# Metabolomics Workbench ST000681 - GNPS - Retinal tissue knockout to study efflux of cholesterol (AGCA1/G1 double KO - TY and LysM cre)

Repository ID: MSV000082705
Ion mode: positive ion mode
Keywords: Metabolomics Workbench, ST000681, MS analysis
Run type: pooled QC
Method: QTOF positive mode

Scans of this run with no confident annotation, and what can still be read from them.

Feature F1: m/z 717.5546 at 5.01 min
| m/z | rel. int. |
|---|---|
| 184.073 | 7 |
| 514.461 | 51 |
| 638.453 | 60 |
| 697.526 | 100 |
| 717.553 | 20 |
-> Best ion formula, uncertain: C39H78N2O7P+. A better scan would help confirm this.

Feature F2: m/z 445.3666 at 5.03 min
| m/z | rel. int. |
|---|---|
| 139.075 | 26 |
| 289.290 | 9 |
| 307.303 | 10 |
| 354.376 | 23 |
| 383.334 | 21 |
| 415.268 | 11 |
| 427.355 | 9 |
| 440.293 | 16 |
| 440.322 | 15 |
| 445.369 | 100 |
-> Ion formula C29H49O3+; adduct and structure open. A better scan would help confirm this.

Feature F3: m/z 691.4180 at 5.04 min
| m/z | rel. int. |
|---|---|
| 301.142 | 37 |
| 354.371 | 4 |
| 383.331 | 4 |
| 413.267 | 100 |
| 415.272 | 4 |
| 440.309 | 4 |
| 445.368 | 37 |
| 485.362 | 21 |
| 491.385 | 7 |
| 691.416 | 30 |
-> Best ion formula, uncertain: C40H60NaO8+. A better scan would help confirm this. (p = 0.70).
Annotated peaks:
- m/z 383.331 C27H43O+
- m/z 691.416 C40H60NaO8+ precursor

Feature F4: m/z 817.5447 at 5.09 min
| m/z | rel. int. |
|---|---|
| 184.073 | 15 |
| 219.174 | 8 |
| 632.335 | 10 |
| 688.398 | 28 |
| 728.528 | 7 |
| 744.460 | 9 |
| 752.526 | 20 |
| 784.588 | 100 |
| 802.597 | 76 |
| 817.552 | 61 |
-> Best ion formula, uncertain: C48H73N4O7+. A better scan would help confirm this. Some main peaks are unassigned, so the spectrum may be mixed.

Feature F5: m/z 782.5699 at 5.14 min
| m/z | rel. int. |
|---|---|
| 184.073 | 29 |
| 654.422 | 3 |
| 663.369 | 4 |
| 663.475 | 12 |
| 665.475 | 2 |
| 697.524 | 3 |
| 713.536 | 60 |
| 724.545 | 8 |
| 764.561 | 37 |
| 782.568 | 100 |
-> Best ion formula, uncertain: C44H81NO8P+. Likely class: Glycerophospholipids. (p = 0.80).
Annotated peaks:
- m/z 184.073 C5H15NO4P+
- m/z 663.475 C39H68O6P+
- m/z 764.561 C44H79NO7P+
- m/z 782.568 C44H81NO8P+ precursor

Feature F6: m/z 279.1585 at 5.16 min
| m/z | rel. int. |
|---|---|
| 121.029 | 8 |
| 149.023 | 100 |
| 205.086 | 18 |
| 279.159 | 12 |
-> [M+H]+ of C16H22O4; a weak lead is Dibutyl phthalate, CCCCOC(=O)c1ccccc1C(=O)OCCCC or something close to it. Likely class: Benzene and substituted derivatives. (p = 0.58).
Annotated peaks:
- m/z 121.029 C7H5O2+
- m/z 149.023 C8H5O3+
- m/z 205.086 C12H13O3+
- m/z 279.159 C16H23O4+ precursor
Ranked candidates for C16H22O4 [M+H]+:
- Octyl hydrogen phthalate, CCCCCCCCOC(=O)c1ccccc1C(=O)O (0.30)
- Dibutyl phthalate, CCCCOC(=O)c1ccccc1C(=O)OCCCC (0.14)
- Diisobutyl phthalate, CC(C)COC(=O)c1ccccc1C(=O)OCC(C)C (0.07)
- none of these (0.49)

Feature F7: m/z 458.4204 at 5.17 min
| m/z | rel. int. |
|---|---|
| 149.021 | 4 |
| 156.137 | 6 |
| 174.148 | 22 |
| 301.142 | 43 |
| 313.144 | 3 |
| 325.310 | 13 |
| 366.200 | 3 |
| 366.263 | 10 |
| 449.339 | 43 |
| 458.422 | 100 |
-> Best ion formula, uncertain: C27H56NO4+. A better scan would help confirm this.

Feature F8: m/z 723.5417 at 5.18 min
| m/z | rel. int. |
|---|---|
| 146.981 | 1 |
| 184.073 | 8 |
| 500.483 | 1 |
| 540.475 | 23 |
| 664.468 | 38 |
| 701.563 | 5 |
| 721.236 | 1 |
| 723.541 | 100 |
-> Likely formula C39H77N2O6P ([M+Na]+, ion C39H77N2NaO6P+). (p = 0.83).
Annotated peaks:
- m/z 664.468 C36H68NNaO6P+
- m/z 723.541 C39H77N2NaO6P+ precursor

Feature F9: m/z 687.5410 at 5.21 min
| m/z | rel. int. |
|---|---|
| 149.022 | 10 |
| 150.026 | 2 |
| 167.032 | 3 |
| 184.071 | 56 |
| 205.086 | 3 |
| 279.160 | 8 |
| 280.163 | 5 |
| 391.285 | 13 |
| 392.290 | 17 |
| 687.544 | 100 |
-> Best ion formula, uncertain: C38H76N2O6P+.

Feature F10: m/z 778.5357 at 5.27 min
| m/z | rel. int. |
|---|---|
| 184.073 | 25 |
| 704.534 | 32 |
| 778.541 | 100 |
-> Tentatively the lipid PC 36:6 (C44H76NO8P, [M+H]+). (p = 0.64).
Annotated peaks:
- m/z 184.073 C5H15NO4P+
- m/z 704.534 C42H75NO5P+
- m/z 778.541 C44H77NO8P+ precursor

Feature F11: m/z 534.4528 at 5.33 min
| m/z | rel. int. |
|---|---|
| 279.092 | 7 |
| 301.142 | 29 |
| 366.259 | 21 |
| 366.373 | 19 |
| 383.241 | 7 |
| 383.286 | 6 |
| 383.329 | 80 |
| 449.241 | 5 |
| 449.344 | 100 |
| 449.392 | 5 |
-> Best ion formula, uncertain: C33H60NO4+. A better scan would help confirm this. Some main peaks are unassigned, so the spectrum may be mixed.

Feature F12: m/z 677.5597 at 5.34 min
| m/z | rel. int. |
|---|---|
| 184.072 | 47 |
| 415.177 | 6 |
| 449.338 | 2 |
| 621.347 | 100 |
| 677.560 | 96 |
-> Best ion formula, uncertain: C37H78N2O6P+.

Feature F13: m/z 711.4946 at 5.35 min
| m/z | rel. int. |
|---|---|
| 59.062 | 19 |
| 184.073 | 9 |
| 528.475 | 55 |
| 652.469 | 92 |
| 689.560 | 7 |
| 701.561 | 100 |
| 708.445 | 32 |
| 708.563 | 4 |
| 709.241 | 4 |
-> Best ion formula, uncertain: C42H67N2O7+. Another ion of the same compound would help confirm this.

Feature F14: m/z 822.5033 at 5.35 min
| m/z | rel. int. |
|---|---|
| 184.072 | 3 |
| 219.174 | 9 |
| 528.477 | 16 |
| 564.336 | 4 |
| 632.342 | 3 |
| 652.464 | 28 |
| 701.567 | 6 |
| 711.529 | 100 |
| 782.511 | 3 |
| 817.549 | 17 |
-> Best ion formula, uncertain: C48H69N3NaO7+. Another ion of the same compound would help confirm this. (p = 0.68).
Annotated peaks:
- m/z 219.174 C15H23O+
- m/z 564.336 C31H47N3NaO5+

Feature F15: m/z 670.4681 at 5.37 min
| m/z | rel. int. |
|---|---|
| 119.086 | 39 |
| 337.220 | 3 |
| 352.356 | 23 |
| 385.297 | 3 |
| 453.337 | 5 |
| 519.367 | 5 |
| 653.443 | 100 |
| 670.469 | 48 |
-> Best ion formula, uncertain: C40H64NO7+. (p = 0.87).
Annotated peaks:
- m/z 119.086 C9H11+
- m/z 352.356 C23H46NO+
- m/z 453.337 C30H45O3+
- m/z 519.367 C31H51O6+
- m/z 653.443 C40H61O7+
- m/z 670.469 C40H64NO7+ precursor

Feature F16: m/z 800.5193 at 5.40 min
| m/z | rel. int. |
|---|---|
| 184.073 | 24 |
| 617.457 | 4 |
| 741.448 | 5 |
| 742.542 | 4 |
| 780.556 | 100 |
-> Best ion formula, uncertain: C44H76NNaO8P+. Another ion of the same compound would help confirm this. Some main peaks are unassigned, so the spectrum may be mixed.

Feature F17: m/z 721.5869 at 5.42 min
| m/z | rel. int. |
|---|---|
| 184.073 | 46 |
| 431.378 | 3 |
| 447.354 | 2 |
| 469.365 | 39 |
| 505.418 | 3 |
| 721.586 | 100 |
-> Best ion formula, uncertain: C39H82N2O7P+. (p = 0.72).
Annotated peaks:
- m/z 184.073 C5H15NO4P+
- m/z 469.365 C24H54O6P+
- m/z 721.586 C39H82N2O7P+ precursor

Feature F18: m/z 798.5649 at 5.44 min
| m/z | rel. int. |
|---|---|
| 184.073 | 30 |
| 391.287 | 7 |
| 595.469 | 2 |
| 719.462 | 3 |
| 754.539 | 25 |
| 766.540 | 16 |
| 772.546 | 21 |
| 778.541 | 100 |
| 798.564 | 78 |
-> Best ion formula, uncertain: C44H81NO9P+.

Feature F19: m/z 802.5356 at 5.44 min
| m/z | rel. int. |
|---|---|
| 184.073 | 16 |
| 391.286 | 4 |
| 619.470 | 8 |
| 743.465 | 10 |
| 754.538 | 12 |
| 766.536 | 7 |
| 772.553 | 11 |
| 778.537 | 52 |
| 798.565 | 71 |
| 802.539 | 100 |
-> Best ion formula, uncertain: C44H78NNaO8P+. Another ion of the same compound would help confirm this. (p = 0.76).
Annotated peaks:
- m/z 743.465 C41H69NaO8P+
- m/z 802.539 C44H78NNaO8P+ precursor

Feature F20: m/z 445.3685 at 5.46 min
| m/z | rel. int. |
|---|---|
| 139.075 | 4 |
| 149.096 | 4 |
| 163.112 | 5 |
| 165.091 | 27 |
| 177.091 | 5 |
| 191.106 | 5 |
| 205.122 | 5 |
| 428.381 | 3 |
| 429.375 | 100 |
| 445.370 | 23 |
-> Best ion formula, uncertain: C29H49O3+. The call may need more than this one scan.

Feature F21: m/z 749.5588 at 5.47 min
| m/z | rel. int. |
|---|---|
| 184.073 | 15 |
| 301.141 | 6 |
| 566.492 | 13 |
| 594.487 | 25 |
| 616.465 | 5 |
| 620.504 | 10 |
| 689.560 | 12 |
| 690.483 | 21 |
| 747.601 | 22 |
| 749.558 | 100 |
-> Likely formula C41H79N2O6P ([M+Na]+, ion C41H79N2NaO6P+). Likely class: Sphingolipids. (p = 0.74).
Annotated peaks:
- m/z 690.483 C38H70NNaO6P+
- m/z 749.558 C41H79N2NaO6P+ precursor

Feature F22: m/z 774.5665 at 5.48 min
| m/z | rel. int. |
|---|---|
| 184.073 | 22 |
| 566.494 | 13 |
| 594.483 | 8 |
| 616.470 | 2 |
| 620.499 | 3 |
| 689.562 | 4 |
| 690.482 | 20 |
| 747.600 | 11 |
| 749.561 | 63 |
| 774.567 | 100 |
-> Best ion formula, uncertain: C42H81NO9P+. A better scan would help confirm this. (p = 0.72).
Annotated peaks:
- m/z 184.073 C5H15NO4P+
- m/z 566.494 C31H69NO5P+
- m/z 690.482 C40H69NO6P+
- m/z 774.567 C42H81NO9P+ precursor

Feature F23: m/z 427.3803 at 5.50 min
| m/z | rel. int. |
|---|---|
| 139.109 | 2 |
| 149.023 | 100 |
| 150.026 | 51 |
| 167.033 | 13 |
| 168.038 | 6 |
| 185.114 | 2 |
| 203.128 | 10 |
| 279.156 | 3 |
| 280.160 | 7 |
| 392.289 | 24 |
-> Best ion formula, uncertain: C26H51O4+. A better scan would help confirm this.

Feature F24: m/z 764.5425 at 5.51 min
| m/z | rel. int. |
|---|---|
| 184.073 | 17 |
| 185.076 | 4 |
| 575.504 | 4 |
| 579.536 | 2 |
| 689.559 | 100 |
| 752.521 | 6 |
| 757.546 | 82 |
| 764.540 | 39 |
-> Best ion formula, uncertain: C40H79NO10P+. A better scan would help confirm this.

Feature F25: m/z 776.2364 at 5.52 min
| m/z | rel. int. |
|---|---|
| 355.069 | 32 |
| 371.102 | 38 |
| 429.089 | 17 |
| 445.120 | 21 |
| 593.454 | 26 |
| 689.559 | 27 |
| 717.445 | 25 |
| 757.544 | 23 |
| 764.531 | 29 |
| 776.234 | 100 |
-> Reads as siloxane background ion. A better scan would help confirm this. (p = 0.93)

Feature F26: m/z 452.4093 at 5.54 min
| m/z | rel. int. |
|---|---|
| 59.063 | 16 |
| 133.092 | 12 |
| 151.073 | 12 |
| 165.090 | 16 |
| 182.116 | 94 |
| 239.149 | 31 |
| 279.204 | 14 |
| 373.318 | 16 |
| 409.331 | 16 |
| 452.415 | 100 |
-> Formula candidates: C28H54NO3+ (37% of fragment height).

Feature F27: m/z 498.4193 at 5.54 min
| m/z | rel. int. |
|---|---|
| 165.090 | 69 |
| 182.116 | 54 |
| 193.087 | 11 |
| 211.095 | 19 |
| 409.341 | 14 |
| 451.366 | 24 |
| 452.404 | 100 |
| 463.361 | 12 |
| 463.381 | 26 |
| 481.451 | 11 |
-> Best ion formula, uncertain: C29H56NO5+. A better scan would help confirm this. (p = 0.74).
Annotated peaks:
- m/z 165.090 C10H13O2+
- m/z 182.116 C10H16NO2+
- m/z 193.087 C11H13O3+
- m/z 211.095 C11H15O4+

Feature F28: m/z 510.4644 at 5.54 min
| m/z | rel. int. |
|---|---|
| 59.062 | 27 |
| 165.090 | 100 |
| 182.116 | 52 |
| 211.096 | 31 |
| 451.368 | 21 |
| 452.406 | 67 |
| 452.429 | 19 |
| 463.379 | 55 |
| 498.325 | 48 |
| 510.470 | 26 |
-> No confident match or formula.

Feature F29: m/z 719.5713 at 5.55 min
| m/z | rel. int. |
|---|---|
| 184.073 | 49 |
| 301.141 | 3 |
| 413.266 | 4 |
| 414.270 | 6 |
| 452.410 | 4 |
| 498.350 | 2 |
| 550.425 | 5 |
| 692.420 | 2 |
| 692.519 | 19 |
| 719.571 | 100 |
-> Likely formula C39H79N2O7P ([M+H]+, ion C39H80N2O7P+). A better scan would help confirm this. (p = 0.80).
Annotated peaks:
- m/z 184.073 C5H15NO4P+
- m/z 413.266 C19H42O7P+
- m/z 452.410 C28H54NO3+
- m/z 550.425 C29H61NO6P+
- m/z 719.571 C39H80N2O7P+ precursor

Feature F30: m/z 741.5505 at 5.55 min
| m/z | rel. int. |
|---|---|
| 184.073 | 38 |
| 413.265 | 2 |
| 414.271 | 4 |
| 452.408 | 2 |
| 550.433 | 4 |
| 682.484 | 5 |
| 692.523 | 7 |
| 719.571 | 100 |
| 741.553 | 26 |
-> Best ion formula, uncertain: C39H79N2NaO7P+. Some main peaks are unassigned, so the spectrum may be mixed.

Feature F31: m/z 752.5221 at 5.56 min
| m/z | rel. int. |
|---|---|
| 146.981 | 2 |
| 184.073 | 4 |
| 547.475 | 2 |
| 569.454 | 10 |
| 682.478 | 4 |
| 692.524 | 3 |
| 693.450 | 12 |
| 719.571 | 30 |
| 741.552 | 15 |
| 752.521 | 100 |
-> Best ion formula, uncertain: C40H76NNaO8P+.

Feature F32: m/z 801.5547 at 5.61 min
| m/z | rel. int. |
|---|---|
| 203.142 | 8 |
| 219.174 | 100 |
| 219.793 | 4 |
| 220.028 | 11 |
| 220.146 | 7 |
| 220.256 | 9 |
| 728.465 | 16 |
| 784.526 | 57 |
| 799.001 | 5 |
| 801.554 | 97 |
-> [M+NH4]+ of C48H69N3O6; best candidate, uncertain: Irganox 3114, CC(C)(C)c1cc(Cn2c(=O)n(Cc3cc(C(C)(C)C)c(O)c(C(C)(C)C)c3)c(=O)n(Cc3cc(C(C)(C)C)c(O)c(C(C)(C)C)c3)c2=O)cc(C(C)(C)C)c1O. Likely class: Benzene and substituted derivatives. (p = 0.66).
Annotated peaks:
- m/z 203.142 C14H19O+
- m/z 219.174 C15H23O+
- m/z 728.465 C44H62N3O6+
- m/z 784.526 C48H70N3O6+
- m/z 801.554 C48H73N4O6+ precursor
Ranked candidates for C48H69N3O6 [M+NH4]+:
- Irganox 3114, CC(C)(C)c1cc(Cn2c(=O)n(Cc3cc(C(C)(C)C)c(O)c(C(C)(C)C)c3)c(=O)n(Cc3cc(C(C)(C)C)c(O)c(C(C)(C)C)c3)c2=O)cc(C(C)(C)C)c1O (0.66)
- none of these (0.34)

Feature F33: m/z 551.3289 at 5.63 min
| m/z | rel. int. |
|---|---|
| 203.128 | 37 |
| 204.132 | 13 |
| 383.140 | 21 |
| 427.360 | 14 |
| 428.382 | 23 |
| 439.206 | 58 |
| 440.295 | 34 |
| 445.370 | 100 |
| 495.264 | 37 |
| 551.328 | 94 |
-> Ion formula C34H48O4P+; adduct and structure open. A better scan would help confirm this.

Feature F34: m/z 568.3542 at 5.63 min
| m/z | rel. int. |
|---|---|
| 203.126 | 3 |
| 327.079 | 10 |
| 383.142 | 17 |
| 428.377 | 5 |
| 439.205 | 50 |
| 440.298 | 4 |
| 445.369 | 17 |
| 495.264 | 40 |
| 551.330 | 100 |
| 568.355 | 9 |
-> Likely formula C34H47O4P ([M+NH4]+, ion C34H51NO4P+). (p = 0.89).
Annotated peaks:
- m/z 327.079 C18H16O4P+
- m/z 383.142 C22H24O4P+
- m/z 439.205 C26H32O4P+
- m/z 495.264 C30H40O4P+
- m/z 551.330 C34H48O4P+
- m/z 568.355 C34H51NO4P+ precursor
Ranked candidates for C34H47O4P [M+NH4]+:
- bis(2,4-ditert-butylphenyl) phenyl phosphate, CC(C)(C)c1ccc(OP(=O)(Oc2ccccc2)Oc2ccc(C(C)(C)C)cc2C(C)(C)C)c(C(C)(C)C)c1 (0.22)
- CC(C)(C)c1ccc(OP(=O)(Oc2ccc(C(C)(C)C)cc2)Oc2ccc(C(C)(C)C)cc2C(C)(C)C)cc1 (in silico) (0.12)
- none of these (0.66)
